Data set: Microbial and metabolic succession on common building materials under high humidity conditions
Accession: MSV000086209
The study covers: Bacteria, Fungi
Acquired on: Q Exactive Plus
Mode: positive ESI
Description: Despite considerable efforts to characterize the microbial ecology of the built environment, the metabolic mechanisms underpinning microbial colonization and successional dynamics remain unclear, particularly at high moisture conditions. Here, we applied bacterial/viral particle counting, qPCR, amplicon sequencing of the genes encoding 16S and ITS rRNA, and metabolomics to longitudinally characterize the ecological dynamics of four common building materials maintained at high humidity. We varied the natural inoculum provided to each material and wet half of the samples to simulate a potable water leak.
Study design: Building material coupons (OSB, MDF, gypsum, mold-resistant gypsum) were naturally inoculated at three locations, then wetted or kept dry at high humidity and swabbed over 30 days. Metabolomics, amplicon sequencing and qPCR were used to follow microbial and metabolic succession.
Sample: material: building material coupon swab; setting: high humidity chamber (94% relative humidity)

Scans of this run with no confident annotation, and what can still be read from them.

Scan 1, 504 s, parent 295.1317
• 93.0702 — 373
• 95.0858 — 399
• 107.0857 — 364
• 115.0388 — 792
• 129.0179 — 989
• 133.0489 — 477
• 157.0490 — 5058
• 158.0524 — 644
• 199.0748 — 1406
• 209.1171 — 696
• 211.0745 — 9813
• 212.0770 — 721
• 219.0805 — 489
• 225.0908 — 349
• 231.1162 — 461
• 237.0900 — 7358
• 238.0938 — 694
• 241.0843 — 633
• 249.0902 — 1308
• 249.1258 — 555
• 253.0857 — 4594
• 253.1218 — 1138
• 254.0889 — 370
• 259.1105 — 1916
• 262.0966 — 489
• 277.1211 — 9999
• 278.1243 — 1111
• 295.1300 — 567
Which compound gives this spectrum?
Best ion formula, uncertain: C19H19O3+. Confidence 0.64.
Peaks: 115.0388 = C5H7O3+; 199.0748 = C13H11O2+ loss of C6H8O; 211.0745 = C14H11O2+ loss of C5H8O; 219.0805 = C16H11O+ loss of C3H8O2; 231.1162 = C18H15+ loss of CH2O2 + H2O; 237.0900 = C16H13O2+ loss of C3H6O; 241.0843 = C15H13O3+ loss of C4H6; 249.0902 = C17H13O2+ loss of C2H6O; 249.1258 = C18H17O+ loss of CH2O2; 253.0857 = C16H13O3+ loss of C3H6; 253.1218 = C17H17O2+ loss of C2H2O; 259.1105 = C19H15O+ loss of 2 H2O; 277.1211 = C19H17O2+ loss of H2O; 295.1300 = precursor

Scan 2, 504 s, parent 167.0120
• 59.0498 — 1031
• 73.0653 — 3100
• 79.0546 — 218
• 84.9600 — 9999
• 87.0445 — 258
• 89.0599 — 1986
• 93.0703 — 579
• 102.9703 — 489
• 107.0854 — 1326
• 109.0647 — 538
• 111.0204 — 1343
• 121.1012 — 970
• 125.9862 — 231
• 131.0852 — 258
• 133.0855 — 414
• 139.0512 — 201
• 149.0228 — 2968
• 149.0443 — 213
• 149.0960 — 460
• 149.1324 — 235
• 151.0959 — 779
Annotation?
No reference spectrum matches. No formula scored well. Small ions: 59.0498 C3H7O+.

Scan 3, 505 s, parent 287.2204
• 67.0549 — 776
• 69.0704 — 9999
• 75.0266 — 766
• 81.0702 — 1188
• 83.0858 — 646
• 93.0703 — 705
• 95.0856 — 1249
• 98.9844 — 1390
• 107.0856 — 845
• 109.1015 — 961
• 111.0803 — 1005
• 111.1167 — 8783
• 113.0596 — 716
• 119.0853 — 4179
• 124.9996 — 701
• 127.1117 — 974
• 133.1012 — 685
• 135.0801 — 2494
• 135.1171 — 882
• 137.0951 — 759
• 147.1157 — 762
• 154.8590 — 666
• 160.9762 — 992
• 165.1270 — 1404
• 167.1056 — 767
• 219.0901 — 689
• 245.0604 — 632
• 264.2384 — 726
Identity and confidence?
[M+H]+ of C16H30O4, probably 2,2,4-Trimethyl-1,3-pentadienol diisobutyrate, CC(C)C(=O)OCC(C)(C)C(OC(=O)C(C)C)C(C)C. Class: Carboxylic acids and derivatives. Confidence 0.88.
Chance of each structure for C16H30O4 [M+H]+: 2,2,4-Trimethyl-1,3-pentadienol diisobutyrate, CC(C)C(=O)OCC(C)(C)C(OC(=O)C(C)C)C(C)C 0.88; something else 0.12
Peaks: 67.0549 = C5H7+; 69.0704 = C5H9+; 81.0702 = C6H9+; 83.0858 = C6H11+; 93.0703 = C7H9+; 95.0856 = C7H11+; 107.0856 = C8H11+; 109.1015 = C8H13+; 111.0803 = C7H11O+; 111.1167 = C8H15+; 113.0596 = C6H9O2+; 119.0853 = C9H11+; 127.1117 = C8H15O+; 133.1012 = C10H13+; 135.0801 = C9H11O+; 135.1171 = C10H15+; 137.0951 = C9H13O+; 147.1157 = C11H15+

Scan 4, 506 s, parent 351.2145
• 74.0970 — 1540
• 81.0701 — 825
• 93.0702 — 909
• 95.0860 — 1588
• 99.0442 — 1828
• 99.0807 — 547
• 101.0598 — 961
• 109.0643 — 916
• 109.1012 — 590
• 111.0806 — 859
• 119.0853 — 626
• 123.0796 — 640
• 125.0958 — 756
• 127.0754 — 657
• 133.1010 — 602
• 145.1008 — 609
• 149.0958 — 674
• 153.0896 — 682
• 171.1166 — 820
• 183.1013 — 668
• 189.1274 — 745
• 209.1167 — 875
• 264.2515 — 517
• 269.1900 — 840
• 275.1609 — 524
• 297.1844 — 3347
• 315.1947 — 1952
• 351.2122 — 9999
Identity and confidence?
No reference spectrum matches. No formula scored well. Precursor loses 2 H2O to 315.1947, 3 H2O to 297.1844. Small ions: 171.1166 C13H15+, 145.1008 C11H13+, 133.1010 C10H13+, 119.0853 C9H11+, 111.0806 C7H11O+, 109.1012 C8H13+, 101.0598 C5H9O2+, 99.0807 C6H11O+, 99.0442 C5H7O2+, 95.0860 C7H11+, 93.0702 C7H9+, 81.0701 C6H9+, 74.0970 C4H12N+.

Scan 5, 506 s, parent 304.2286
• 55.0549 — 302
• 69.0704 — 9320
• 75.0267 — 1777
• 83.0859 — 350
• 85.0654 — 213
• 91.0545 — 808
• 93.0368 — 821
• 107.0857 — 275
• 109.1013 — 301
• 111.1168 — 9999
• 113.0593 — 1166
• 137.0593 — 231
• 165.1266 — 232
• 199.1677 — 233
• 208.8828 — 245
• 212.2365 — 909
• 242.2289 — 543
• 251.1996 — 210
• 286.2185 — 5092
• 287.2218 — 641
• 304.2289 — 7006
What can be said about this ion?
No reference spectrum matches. Ranked ion formulas (unconfirmed): C16H34NO2S+, score 0.50. Precursor loses H2O to 286.2185. Small ions: 111.1168 C8H15+, 91.0545 C7H7+, 69.0704 C5H9+.

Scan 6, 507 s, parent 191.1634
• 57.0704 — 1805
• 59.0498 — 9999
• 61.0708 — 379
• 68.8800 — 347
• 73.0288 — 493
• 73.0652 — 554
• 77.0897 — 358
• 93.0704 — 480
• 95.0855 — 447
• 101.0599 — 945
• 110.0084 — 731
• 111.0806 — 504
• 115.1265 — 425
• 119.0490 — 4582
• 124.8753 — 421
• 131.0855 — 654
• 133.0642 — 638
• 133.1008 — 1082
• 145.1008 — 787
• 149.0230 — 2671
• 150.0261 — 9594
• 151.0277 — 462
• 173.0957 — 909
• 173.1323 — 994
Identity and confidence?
Best ion formula, uncertain: C10H23O3+. Much of the strong signal is not assigned to this ion.

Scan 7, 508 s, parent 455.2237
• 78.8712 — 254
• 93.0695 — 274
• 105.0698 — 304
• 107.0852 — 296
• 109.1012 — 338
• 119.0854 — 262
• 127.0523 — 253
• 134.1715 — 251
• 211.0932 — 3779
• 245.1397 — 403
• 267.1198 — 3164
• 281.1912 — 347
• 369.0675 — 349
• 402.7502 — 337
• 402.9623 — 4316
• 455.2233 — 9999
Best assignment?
Best ion formula, uncertain: C21H36NaO9+. Confidence 0.70.
Peaks: 93.0695 = C7H9+; 105.0698 = C8H9+; 107.0852 = C8H11+; 109.1012 = C8H13+; 119.0854 = C9H11+; 211.0932 = C9H16NaO4+; 267.1198 = C12H20NaO5+; 281.1912 = C20H25O+; 455.2233 = precursor

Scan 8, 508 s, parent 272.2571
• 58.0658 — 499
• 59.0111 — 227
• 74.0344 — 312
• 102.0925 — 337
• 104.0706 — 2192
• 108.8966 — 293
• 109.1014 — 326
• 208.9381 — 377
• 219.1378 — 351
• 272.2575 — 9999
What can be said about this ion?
C16H34NO2+; most likely C16H33NO2 as [M+H]+. No structure assigned. Confidence 0.89.
Chance of each structure for C16H33NO2 [M+H]+: 2-(Dodecyldimethylammonio)acetate, CCCCCCCCCCCC[N+](C)(C)CC(=O)[O-] 0.30; dodecyl 2-(dimethylamino)acetate, CCCCCCCCCCCCOC(=O)CN(C)C 0.04; something else 0.66
Peaks: 58.0658 = C3H8N+; 104.0706 = C4H10NO2+; 109.1014 = C8H13+; 272.2575 = precursor

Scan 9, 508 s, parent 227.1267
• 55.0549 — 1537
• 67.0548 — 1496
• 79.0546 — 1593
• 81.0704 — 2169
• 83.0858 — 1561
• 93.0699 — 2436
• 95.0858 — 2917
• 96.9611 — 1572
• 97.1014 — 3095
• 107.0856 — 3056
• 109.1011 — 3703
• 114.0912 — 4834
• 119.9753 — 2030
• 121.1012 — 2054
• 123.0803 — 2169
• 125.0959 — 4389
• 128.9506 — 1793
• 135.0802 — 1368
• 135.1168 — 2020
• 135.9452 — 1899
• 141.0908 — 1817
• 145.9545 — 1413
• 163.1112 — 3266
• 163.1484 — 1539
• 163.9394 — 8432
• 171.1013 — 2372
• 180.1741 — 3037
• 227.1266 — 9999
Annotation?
Composition C12H19O4+; not identified further. May be an in-source fragment. Confidence 0.98.
Peaks: 55.0549 = C4H7+; 67.0548 = C5H7+; 79.0546 = C6H7+; 81.0704 = C6H9+; 83.0858 = C6H11+; 93.0699 = C7H9+; 95.0858 = C7H11+; 97.1014 = C7H13+; 107.0856 = C8H11+; 109.1011 = C8H13+; 121.1012 = C9H13+; 123.0803 = C8H11O+; 125.0959 = C8H13O+; 135.0802 = C9H11O+ loss of C3H8O3; 135.1168 = C10H15+ loss of C2H4O4; 141.0908 = C8H13O2+ loss of C4H6O2; 163.1112 = C11H15O+ loss of CH2O2 + H2O; 171.1013 = C9H15O3+ loss of C3H4O; 227.1266 = precursor

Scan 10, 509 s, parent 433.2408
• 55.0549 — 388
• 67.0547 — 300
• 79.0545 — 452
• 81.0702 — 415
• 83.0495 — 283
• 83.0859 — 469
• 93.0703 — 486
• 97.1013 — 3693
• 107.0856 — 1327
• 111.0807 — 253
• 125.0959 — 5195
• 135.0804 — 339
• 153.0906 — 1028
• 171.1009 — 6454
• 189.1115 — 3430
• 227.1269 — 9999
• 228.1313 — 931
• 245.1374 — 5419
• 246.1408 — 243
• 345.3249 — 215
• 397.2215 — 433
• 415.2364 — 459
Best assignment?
Best ion formula, uncertain: C21H37O9+.
Peaks: 79.0545 = C6H7+; 81.0702 = C6H9+; 83.0859 = C6H11+; 93.0703 = C7H9+; 97.1013 = C7H13+; 107.0856 = C8H11+; 125.0959 = C8H13O+; 153.0906 = C9H13O2+; 171.1009 = C9H15O3+; 189.1115 = C9H17O4+; 227.1269 = C12H19O4+; 245.1374 = C12H21O5+; 397.2215 = C21H33O7+ loss of 2 H2O

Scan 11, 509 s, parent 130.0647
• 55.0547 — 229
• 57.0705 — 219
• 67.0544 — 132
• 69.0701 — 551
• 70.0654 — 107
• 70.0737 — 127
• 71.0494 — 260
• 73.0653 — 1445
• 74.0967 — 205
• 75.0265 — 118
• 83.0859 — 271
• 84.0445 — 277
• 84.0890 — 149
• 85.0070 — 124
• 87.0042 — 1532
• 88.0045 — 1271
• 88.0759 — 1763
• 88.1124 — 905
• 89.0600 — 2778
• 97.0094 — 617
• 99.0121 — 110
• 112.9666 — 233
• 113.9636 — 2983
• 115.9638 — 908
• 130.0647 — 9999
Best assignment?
Best ion formula, uncertain: C9H8N+. This spectrum alone may not be enough to confirm it.

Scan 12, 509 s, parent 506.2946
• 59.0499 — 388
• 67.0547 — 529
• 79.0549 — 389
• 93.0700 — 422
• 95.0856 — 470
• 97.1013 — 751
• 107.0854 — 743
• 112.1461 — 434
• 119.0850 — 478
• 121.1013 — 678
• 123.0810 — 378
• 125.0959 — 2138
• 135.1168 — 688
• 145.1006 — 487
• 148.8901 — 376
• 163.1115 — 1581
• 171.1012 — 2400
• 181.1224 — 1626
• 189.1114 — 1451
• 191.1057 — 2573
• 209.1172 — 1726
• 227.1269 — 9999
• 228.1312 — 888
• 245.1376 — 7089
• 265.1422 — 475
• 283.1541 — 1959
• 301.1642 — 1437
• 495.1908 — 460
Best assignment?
Best ion formula, uncertain: C24H44NO10+. Confidence 0.88.
Peaks: 67.0547 = C5H7+; 93.0700 = C7H9+; 95.0856 = C7H11+; 97.1013 = C7H13+; 107.0854 = C8H11+; 119.0850 = C9H11+; 121.1013 = C9H13+; 125.0959 = C8H13O+; 135.1168 = C10H15+; 145.1006 = C11H13+; 163.1115 = C11H15O+; 171.1012 = C9H15O3+; 181.1224 = C11H17O2+; 189.1114 = C9H17O4+; 191.1057 = C12H15O2+; 209.1172 = C12H17O3+; 227.1269 = C12H19O4+; 245.1376 = C12H21O5+; 265.1422 = C15H21O4+; 283.1541 = C15H23O5+; 301.1642 = C15H25O6+

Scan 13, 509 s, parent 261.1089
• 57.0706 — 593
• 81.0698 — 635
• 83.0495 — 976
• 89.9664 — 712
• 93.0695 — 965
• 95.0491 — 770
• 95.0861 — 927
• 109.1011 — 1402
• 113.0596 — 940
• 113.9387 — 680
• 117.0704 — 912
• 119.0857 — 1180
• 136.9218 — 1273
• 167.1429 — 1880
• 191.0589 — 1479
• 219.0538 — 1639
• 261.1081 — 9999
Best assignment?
C13H18NaO4+; most likely C13H18O4 as [M+Na]+. No structure assigned. This ion alone may not settle the call. Confidence 0.87.
Peaks: 57.0706 = C4H9+; 81.0698 = C6H9+; 83.0495 = C5H7O+; 93.0695 = C7H9+; 95.0491 = C6H7O+; 95.0861 = C7H11+; 109.1011 = C8H13+; 113.0596 = C6H9O2+; 117.0704 = C9H9+; 119.0857 = C9H11+; 261.1081 = precursor

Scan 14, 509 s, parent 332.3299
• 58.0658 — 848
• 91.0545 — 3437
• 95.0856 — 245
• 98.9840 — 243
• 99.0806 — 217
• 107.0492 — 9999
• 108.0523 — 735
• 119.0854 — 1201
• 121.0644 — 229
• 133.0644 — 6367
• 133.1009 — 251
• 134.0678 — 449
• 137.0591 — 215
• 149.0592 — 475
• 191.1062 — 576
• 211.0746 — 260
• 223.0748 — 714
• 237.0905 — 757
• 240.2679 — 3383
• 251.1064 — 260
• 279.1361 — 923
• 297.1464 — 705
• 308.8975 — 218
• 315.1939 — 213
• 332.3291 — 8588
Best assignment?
Composition C23H42N+; not identified further.

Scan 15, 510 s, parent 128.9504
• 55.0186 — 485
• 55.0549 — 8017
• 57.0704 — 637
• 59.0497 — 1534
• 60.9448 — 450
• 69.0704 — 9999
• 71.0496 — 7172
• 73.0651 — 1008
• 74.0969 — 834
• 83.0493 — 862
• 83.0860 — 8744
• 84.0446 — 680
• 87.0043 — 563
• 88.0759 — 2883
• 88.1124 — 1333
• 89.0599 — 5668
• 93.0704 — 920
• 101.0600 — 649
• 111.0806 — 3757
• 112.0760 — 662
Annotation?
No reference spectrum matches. No formula scored well.

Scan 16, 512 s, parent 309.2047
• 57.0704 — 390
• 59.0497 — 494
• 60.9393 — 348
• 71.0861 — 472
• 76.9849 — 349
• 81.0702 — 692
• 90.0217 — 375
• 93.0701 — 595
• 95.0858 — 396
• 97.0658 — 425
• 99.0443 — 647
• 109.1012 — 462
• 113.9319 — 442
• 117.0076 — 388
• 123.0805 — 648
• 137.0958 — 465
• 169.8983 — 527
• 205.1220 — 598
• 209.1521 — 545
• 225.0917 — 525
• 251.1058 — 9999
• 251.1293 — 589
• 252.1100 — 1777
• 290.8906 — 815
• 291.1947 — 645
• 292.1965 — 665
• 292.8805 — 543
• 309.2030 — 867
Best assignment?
Best ion formula, uncertain: C18H29O4+. A better scan would help confirm this. Much of the strong signal is not assigned to this ion.

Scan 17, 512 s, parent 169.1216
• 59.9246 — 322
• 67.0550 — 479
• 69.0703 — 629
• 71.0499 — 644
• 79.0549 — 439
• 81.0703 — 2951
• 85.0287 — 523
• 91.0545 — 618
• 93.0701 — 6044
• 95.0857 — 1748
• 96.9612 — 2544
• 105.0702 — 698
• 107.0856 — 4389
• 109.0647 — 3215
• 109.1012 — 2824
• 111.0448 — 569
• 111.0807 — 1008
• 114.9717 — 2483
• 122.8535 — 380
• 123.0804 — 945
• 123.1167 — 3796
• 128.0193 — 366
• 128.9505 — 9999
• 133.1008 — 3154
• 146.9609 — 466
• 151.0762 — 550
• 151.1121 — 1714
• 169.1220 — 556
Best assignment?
C10H17O2+; most likely C10H16O2 as [M+H]+. No structure assigned. Confidence 0.96.
Peaks: 67.0550 = C5H7+; 69.0703 = C5H9+; 71.0499 = C4H7O+ loss of C6H10O; 79.0549 = C6H7+ loss of C4H10O2; 81.0703 = C6H9+ loss of C4H8O2; 85.0287 = C4H5O2+ loss of C6H12; 91.0545 = C7H7+ loss of C3H10O2; 93.0701 = C7H9+ loss of C3H8O2; 95.0857 = C7H11+ loss of C3H6O2; 105.0702 = C8H9+ loss of C2H8O2; 107.0856 = C8H11+ loss of C2H6O2; 109.0647 = C7H9O+ loss of C3H8O; 109.1012 = C8H13+ loss of C2H4O2; 111.0448 = C6H7O2+ loss of C4H10; 111.0807 = C7H11O+ loss of C3H6O; 123.0804 = C8H11O+ loss of C2H6O; 123.1167 = C9H15+ loss of CH2O2; 133.1008 = C10H13+ loss of 2 H2O; 151.1121 = C10H15O+ loss of H2O; 169.1220 = precursor

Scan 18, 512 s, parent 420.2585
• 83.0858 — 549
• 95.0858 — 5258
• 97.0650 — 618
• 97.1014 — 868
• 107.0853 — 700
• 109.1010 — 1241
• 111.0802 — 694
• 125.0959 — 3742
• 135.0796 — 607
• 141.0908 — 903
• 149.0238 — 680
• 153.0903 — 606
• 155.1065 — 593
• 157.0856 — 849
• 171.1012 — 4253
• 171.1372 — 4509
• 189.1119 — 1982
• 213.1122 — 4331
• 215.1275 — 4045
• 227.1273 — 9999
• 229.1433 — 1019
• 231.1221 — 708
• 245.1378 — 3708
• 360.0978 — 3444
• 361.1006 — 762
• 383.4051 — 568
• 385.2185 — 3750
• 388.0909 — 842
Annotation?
Best ion formula, uncertain: C20H38NO8+.
Peaks: 83.0858 = C6H11+; 95.0858 = C7H11+; 97.0650 = C6H9O+; 97.1014 = C7H13+; 107.0853 = C8H11+; 109.1010 = C8H13+; 111.0802 = C7H11O+; 125.0959 = C8H13O+; 135.0796 = C9H11O+; 141.0908 = C8H13O2+; 149.0238 = C8H5O3+; 153.0903 = C9H13O2+; 155.1065 = C9H15O2+; 157.0856 = C8H13O3+; 171.1012 = C9H15O3+; 171.1372 = C10H19O2+; 189.1119 = C9H17O4+; 213.1122 = C11H17O4+; 215.1275 = C11H19O4+; 227.1273 = C12H19O4+; 229.1433 = C12H21O4+; 231.1221 = C11H19O5+; 245.1378 = C12H21O5+

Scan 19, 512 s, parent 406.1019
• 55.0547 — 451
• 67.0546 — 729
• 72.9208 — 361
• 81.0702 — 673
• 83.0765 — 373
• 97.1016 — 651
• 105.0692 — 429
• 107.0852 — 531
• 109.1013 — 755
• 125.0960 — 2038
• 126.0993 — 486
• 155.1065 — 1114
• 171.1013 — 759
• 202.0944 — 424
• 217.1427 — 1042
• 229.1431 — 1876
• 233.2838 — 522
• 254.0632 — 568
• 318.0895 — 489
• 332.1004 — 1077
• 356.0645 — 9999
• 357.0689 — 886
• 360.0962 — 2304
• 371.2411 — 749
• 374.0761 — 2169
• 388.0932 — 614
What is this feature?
C21H16N3O6+; most likely C21H15N3O6 as [M+H]+. No structure assigned. Confidence 0.87.
Peaks: 55.0547 = C4H7+; 67.0546 = C5H7+; 105.0692 = C8H9+; 360.0962 = C20H14N3O4+ loss of CH2O2; 374.0761 = C20H12N3O5+ loss of CH4O; 388.0932 = C21H14N3O5+ loss of H2O
